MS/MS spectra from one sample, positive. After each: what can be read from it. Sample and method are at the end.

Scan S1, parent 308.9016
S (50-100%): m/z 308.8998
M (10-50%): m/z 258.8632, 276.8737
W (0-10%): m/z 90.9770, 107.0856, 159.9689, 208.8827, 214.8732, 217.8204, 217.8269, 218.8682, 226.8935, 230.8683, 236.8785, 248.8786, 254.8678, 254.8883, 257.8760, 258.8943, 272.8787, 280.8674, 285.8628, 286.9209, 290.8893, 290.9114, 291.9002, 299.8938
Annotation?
Likely inorganic or metal-containing ion. Confidence 0.80. RT 0.3 min.

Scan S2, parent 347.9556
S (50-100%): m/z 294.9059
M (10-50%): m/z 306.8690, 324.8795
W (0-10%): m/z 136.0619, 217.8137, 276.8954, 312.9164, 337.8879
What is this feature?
Likely inorganic or metal-containing ion. Confidence 0.80. RT 0.4 min.

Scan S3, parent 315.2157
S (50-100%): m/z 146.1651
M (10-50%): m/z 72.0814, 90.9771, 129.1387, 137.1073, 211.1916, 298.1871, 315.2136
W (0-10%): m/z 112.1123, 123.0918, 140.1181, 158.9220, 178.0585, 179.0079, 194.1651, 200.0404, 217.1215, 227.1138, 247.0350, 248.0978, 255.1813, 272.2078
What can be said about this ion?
Fragments with one fitting formula: 146.1651 C7H20N3+, 140.1181 C7H14N3+, 137.1073 C8H13N2+, 129.1387 C7H17N2+, 112.1123 C7H14N+, 72.0814 C4H10N+. Tentative formulas, best first: C13H27N6O3+, score 0.39; C16H28N4NaO+, score 0.19. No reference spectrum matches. RT 0.4 min.

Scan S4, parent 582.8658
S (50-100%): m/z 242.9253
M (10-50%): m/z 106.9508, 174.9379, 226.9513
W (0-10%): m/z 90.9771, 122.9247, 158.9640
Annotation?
Likely inorganic or metal-containing ion. Confidence 0.80. RT 0.4 min.

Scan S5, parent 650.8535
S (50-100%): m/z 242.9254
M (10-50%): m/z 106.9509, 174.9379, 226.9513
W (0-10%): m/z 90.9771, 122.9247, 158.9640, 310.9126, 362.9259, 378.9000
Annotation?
Likely inorganic or metal-containing ion. Confidence 0.80. RT 0.4 min.

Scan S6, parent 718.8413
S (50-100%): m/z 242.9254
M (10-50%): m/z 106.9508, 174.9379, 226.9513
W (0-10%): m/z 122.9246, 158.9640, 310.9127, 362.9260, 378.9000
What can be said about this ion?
Reads as salt cluster ion (C10H10O20Na10K+). Confidence 0.83. RT 0.4 min.

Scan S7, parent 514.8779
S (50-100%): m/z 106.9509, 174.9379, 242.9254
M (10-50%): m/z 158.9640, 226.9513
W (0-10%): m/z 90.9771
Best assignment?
Likely inorganic or metal-containing ion. Confidence 0.80. RT 0.4 min.

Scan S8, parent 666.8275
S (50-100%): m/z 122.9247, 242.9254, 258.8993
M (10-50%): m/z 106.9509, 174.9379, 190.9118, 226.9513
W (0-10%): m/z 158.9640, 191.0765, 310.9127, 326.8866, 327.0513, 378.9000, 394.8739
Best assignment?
Likely inorganic or metal-containing ion. Confidence 0.80. RT 0.4 min.

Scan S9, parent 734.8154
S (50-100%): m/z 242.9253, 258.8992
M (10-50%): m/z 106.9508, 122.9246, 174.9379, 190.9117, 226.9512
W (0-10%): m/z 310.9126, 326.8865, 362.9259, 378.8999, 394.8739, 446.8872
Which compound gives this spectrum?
Reads as salt cluster ion (C10O10F15Na4K2+). Confidence 0.88. RT 0.4 min.

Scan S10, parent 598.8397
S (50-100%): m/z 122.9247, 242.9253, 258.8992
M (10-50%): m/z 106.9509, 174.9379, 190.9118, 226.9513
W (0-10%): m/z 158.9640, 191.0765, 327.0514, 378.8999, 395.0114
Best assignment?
Likely inorganic or metal-containing ion. Confidence 0.80. RT 0.4 min.

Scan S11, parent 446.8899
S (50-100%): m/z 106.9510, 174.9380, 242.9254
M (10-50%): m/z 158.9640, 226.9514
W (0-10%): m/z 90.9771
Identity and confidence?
Likely inorganic or metal-containing ion. Confidence 0.80. RT 0.5 min.

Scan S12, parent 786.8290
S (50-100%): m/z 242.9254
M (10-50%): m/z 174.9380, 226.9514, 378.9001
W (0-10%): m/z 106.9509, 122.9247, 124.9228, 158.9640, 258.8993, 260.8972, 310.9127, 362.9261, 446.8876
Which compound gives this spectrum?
Reads as salt cluster ion (C11H7O18F6Na9K+). Confidence 0.91. RT 0.5 min.

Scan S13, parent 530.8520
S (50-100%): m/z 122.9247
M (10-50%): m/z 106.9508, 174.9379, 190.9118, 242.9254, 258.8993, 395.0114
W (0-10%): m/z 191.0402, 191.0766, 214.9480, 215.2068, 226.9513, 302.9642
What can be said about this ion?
Likely inorganic or metal-containing ion. Confidence 0.80. RT 0.5 min.

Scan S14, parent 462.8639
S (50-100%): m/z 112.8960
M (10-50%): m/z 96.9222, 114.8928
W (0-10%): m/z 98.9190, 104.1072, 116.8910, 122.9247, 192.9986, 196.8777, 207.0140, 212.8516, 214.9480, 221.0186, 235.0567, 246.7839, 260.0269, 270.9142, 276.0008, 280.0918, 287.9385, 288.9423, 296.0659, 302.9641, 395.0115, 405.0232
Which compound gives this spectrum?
Likely inorganic or metal-containing ion. Confidence 0.65. RT 0.5 min.

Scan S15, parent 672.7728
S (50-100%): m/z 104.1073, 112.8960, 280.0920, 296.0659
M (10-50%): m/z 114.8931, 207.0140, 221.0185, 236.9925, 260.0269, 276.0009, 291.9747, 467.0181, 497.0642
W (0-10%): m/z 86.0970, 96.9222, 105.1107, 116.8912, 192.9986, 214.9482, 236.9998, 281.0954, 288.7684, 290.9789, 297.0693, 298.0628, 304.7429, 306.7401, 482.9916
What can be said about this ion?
Fragments with one fitting formula: 104.1073 C5H14NO+, 86.0970 C5H12N+. No formula scored well. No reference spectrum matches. RT 0.5 min.

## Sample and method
Sample origin: Euploea core
Acquired on: Q Exactive
Study design: Untargeted metabolomics of a gut segment (midgut, MG1) from the butterfly Euploea core.
Project: Euploeacore ECMG1gutsegment untargeted mzxml
